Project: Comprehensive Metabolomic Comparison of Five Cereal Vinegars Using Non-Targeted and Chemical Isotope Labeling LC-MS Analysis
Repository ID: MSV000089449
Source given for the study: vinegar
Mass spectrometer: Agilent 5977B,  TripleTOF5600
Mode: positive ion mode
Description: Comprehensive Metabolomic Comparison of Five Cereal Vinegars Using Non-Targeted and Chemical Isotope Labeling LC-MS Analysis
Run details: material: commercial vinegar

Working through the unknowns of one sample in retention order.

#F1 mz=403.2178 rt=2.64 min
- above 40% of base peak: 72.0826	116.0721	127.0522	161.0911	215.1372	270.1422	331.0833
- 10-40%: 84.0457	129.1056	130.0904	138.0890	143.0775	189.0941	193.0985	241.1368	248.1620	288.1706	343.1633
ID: Low-mass fragments fit 84.0457 C4H6NO+. Possible markers: 84.0457 (glutamate or glutamine fragment).

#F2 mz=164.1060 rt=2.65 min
- above 40% of base peak: 164.1071 [precursor]
- 10-40%: 80.0520	108.0444 [C6H6NO+]	122.0615	136.0767 [C8H10NO+]
- below 10%: 53.0426	77.0392 [C6H5+]	78.0354	81.0573	91.0547 [C7H7+]	92.0486 [C6H6N+]	104.0492 [C7H6N+]	109.0524 [C6H7NO+•]	117.0594	120.0447 [C7H6NO+]	133.0519	134.0599 [C8H8NO+]	148.0739
ID: C10H14NO+; most likely C10H13NO as [M+H]+. No structure assigned. Confidence 0.94.

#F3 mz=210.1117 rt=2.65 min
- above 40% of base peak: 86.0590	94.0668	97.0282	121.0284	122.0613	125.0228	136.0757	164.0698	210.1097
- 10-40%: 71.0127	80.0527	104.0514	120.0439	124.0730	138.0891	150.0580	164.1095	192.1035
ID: Precursor loses C2H6O to 164.0698. Low-mass fragments fit 71.0127 C3H3O2+.

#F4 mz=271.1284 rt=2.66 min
- above 40% of base peak: 126.0909 [C7H12NO+]	154.0864 [C8H12NO2+]
- 10-40%: 84.0451 [C4H6NO+]	271.1264 [precursor]
- below 10%: 68.0532	70.0664 [C4H8N+]	98.0583	108.0817 [C7H10N+]	110.0639	138.0881	165.0688	169.1044	209.1622	211.1048	212.1451	225.1287	225.1571	253.1084
ID: C12H19N2O5+; most likely C12H18N2O5 as [M+H]+. No structure assigned. Confidence 0.81.
Ranked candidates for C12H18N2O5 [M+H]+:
  Bacilysin, CC(N)C(=O)NC(CC1CCC(=O)C2OC12)C(=O)O: 18%
  not listed: 82%

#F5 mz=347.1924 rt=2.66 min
- above 40% of base peak: 74.0607 [C3H8NO+]	130.0848	131.0860 [C10H11+]	166.0844	171.0786 [C10H9N3+•]	212.0910	216.0939	244.1358	284.1567
- 10-40%: 72.0815 [C4H10N+]	85.0408 [C3H5N2O+]	87.0549 [C3H7N2O+]	129.0652 [C5H9N2O2+]	138.0911 [C8H12NO+]	159.0736	199.0771	266.1419	329.1850 [C14H25N4O5+]
ID: C14H27N4O6+; most likely C14H26N4O6 as [M+H]+. No structure assigned. This scan alone may not settle the call. Confidence 0.88.

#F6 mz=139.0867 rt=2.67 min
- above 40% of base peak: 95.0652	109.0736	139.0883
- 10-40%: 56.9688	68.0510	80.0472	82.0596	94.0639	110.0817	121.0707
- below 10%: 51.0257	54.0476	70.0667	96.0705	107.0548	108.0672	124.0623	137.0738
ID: C7H11N2O+; most likely C7H10N2O as [M+H]+. No structure assigned.

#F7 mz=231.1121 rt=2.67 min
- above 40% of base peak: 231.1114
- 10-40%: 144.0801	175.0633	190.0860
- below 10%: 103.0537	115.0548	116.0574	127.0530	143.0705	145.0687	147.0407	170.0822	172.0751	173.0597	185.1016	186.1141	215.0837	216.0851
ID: Formula candidates: C13H15N2O2+ (score 0.79, explains 56%). If C13H15N2O2+: main product ions: 190.0860 C11H12NO2+, 173.0597 C11H9O2+, 172.0751 C11H10NO+, 144.0801 C10H10N+, 115.0548 C9H7+, 103.0537 C8H7+.

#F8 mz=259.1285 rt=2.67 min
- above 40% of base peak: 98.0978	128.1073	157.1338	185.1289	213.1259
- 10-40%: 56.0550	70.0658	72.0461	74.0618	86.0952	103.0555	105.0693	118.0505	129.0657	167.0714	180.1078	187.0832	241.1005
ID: Precursor loses C2H2O3 to 185.1289. Low-mass fragments fit 129.0657 C5H9N2O2+, 118.0505 C4H8NO3+, 103.0555 C8H7+, 98.0978 C6H12N+, 70.0658 C4H8N+. Possible markers: 70.0658 (proline immonium).

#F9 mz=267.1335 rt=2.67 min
- above 40% of base peak: 96.0455 [C5H6NO+]	267.1331 [precursor]
- 10-40%: 55.0570	72.0815 [C4H10N+]	98.0963 [C6H12N+]	144.0998	221.1301 [C12H17N2O2+]
- below 10%: 70.0668	98.0594 [C5H8NO+]	110.0624	116.0697	116.1048	120.0827	134.0598 [C8H8NO+]	149.1022	150.0912 [C9H12NO+]	179.1326	249.1284
ID: C13H19N2O4+; most likely C13H18N2O4 as [M+H]+. No structure assigned. Confidence 0.78.

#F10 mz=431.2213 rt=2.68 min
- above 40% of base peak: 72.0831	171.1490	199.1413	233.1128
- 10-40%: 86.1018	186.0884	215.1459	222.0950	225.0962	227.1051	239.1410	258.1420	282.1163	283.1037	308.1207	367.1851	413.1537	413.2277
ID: No annotation.

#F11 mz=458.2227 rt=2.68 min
- above 40% of base peak: 84.0457 [C4H6NO+]	130.0499 [C5H8NO3+]	147.0764 [C5H11N2O3+]	197.1308	217.0809	234.1080 [C8H16N3O5+]
- 10-40%: 70.0668	86.0970 [C5H12N+]	169.1331 [C9H17N2O+]	200.0461 [C10H6N3O2+]	216.0960	302.1627	311.1739	312.1581	325.2004	369.1736	394.1481 [C17H22N4O7+•]	440.2287
ID: C19H32N5O8+; most likely C19H31N5O8 as [M+H]+. No structure assigned. This scan alone may not settle the call. Confidence 0.85.

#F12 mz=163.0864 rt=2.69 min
- above 40% of base peak: 135.0909 [C8H11N2+]	163.0860 [precursor]
- 10-40%: 70.0661 [C4H8N+]	94.0305	119.0590	120.0620	133.0733	148.0638 [C8H8N2O+•]
- below 10%: 65.0410	67.0564	80.0495 [C5H6N+]	95.0571	117.0550	118.0630	120.0720	134.0772	134.0860	147.0539
ID: Ion formula probably C9H11N2O+. This spectrum alone may not be enough to confirm it. Confidence 0.66.

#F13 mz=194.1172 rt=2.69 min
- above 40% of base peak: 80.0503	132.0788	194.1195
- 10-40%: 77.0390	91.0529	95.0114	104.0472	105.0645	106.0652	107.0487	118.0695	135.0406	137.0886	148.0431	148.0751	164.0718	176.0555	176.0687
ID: C11H16NO2+; most likely C11H15NO2 as [M+H]+. No structure assigned.

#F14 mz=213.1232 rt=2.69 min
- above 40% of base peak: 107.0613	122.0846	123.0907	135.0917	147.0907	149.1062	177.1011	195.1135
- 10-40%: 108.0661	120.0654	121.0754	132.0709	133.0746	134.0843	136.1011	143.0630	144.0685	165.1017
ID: Precursor loses H2O to 195.1135. Low-mass fragments fit 135.0917 C8H11N2+, 120.0654 C4H10NO3+, 108.0661 C3H10NO3+.

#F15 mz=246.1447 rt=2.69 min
- above 40% of base peak: 86.0971 [C5H12N+]	132.1013 [C6H14NO2+]
- 10-40%: 87.0562 [C3H7N2O+]	143.1195	158.0548	173.0826	202.0844	202.1038	228.1081
- below 10%: 115.0500 [C4H7N2O2+]	160.0850	172.0526	173.0484	176.0609	187.1013	189.1163	189.1284	201.0963
ID: C10H20N3O4+; most likely C10H19N3O4 as [M+H]+. No structure assigned. Class: Carboxylic acids and derivatives. Confidence 0.84.
Ranked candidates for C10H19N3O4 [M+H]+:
  Gly-Gly-Leu, CC(C)CC(NC(=O)CNC(=O)CN)C(=O)O: 29%
  Gly-Gly-Ile, CCC(C)C(NC(=O)CNC(=O)CN)C(=O)O: 8%
  Gly-Leu-Gly, CC(C)CC(NC(=O)CN)C(=O)NCC(=O)O: 7%
  not listed: 56%

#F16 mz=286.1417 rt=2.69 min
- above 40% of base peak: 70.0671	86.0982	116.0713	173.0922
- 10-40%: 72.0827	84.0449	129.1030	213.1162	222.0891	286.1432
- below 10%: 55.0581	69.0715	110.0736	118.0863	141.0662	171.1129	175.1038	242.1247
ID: Low-mass fragments fit 173.0922 C7H13N2O3+, 129.1030 C6H13N2O+, 118.0863 C5H12NO2+, 116.0713 C5H10NO2+, 84.0449 C4H6NO+. Possible markers: 84.0449 (glutamate or glutamine fragment).

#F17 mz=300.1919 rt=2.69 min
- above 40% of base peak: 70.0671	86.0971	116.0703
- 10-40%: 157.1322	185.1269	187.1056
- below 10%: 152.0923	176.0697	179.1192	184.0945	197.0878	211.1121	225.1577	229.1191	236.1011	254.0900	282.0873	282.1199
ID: Low-mass fragments fit 116.0703 C5H10NO2+, 86.0971 C5H12N+. Possible markers: 86.0971 (leucine or isoleucine immonium).

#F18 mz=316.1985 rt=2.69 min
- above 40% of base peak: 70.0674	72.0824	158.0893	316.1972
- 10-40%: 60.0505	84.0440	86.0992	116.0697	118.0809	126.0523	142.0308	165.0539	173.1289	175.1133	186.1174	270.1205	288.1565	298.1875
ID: Low-mass fragments fit 84.0440 C4H6NO+. Possible markers: 84.0440 (glutamate or glutamine fragment).

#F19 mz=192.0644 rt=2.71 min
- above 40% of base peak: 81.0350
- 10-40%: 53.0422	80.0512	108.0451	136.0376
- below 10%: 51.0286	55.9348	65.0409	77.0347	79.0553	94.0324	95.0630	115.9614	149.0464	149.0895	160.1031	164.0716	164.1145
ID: Ion formula probably C10H10NO3+. This spectrum alone may not be enough to confirm it.

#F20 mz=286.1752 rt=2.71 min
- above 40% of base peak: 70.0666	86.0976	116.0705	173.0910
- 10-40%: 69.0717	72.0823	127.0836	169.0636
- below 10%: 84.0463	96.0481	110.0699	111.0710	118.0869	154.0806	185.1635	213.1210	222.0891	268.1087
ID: Ion formula probably C13H24N3O4+. Another ion of the same compound would help confirm this.

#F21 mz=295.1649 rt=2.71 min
- above 40% of base peak: 86.0974 [C5H12N+]
- 10-40%: 69.0730	120.0806 [C8H10N+]	121.0835	136.0768 [C8H10NO+]	165.0532	182.0783
- below 10%: 91.0561	98.0964	103.0563	104.0569	119.0479	123.0448 [C7H7O2+]	147.0444	191.1112	192.1191	249.1177	295.1665 [precursor]
ID: Tentatively Ile-Tyr, CCC(C)C(N)C(=O)NC(Cc1ccc(O)cc1)C(=O)O or a related isomer (C15H22N2O4, [M+H]+). Class: Carboxylic acids and derivatives. Confidence 0.63.
Ranked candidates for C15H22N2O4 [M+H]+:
  H-Leu-Tyr-OH, CC(C)CC(N)C(=O)NC(Cc1ccc(O)cc1)C(=O)O: 30%
  Ile-Tyr, CCC(C)C(N)C(=O)NC(Cc1ccc(O)cc1)C(=O)O: 18%
  not listed: 52%

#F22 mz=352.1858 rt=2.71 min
- above 40% of base peak: 72.0815 [C4H10N+]	136.0773	143.1174 [C7H15N2O+]	165.0530 [C7H7N3O2+•]	182.0808 [C9H12NO3+]	253.1151
- 10-40%: 55.0569	91.0559	119.0511	120.0776 [C3H10N3O2+]	123.0435 [C7H7O2+]	132.0829	147.0460	171.1085	178.0832 [C5H12N3O4+]	189.1018 [C11H13N2O+]	207.1088	334.1305
ID: C17H26N3O5+; most likely C17H25N3O5 as [M+H]+. No structure assigned. This scan alone may not settle the call. Confidence 0.82.
Ranked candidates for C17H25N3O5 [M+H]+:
  Val-Ala-Tyr, CC(NC(=O)C(N)C(C)C)C(=O)NC(Cc1ccc(O)cc1)C(=O)O: 13%
  not listed: 87%

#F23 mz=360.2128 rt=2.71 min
- above 40% of base peak: 86.0977 [C5H12N+]	130.0864 [C6H12NO2+]	199.1796 [C11H23N2O+]
- 10-40%: 69.0717	84.0823	227.1726	243.1693 [C12H23N2O3+]	247.1286 [C10H19N2O5+]
- below 10%: 55.0568	56.0521	87.0985	171.1832	200.1828	203.1405 [C9H19N2O3+]	217.1175	225.1540	271.1655	342.1518
ID: C16H30N3O6+; most likely C16H29N3O6 as [M+H]+. No structure assigned. Confidence 0.94.
Ranked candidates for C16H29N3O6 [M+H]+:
  Ile-Ile-Asp, CCC(C)C(N)C(=O)NC(C(=O)NC(CC(=O)O)C(=O)O)C(C)CC: 11%
  Ile-Leu-Asp, CCC(C)C(N)C(=O)NC(CC(C)C)C(=O)NC(CC(=O)O)C(=O)O: 9%
  Leu-Ile-Asp, CCC(C)C(NC(=O)C(N)CC(C)C)C(=O)NC(CC(=O)O)C(=O)O: 8%
  Leu-Leu-Asp, CC(C)CC(N)C(=O)NC(CC(C)C)C(=O)NC(CC(=O)O)C(=O)O: 6%
  not listed: 66%

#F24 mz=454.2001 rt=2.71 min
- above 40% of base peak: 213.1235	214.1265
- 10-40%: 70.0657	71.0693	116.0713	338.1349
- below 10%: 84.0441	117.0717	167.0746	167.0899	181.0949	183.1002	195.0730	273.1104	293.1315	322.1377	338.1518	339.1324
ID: C20H29N4O8+; most likely C20H28N4O8 as [M+H]+. No structure assigned. What was isolated is the M+1 isotope of that ion. Confidence 0.72.

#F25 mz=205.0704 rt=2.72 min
- above 40% of base peak: 69.0357	81.0331 [C5H5O+]	85.0279 [C4H5O2+]
- 10-40%: 53.0451	57.0367	77.0395 [C6H5+]	87.0439 [C4H7O2+]	97.0269	109.0282 [C6H5O2+]	120.0833	146.0816	149.0258	161.1092
- below 10%: 91.0543 [C7H7+]	103.0496	118.0606	127.0405	131.0583
ID: Ion formula C8H13O6+; adduct and structure open. This scan alone may not settle the call. Confidence 0.97.
